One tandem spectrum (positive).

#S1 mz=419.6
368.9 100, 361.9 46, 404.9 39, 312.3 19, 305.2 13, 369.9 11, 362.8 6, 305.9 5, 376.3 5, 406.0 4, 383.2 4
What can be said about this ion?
Reads as inorganic or metal-containing ion. Confidence 0.65. Eluted at 937 s.

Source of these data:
Instrument: LTQ Advantage Max spectrometer
Run type: standard
Method: LTQ Advantage Max
Study: Cyanobacteria, secondary metabolites
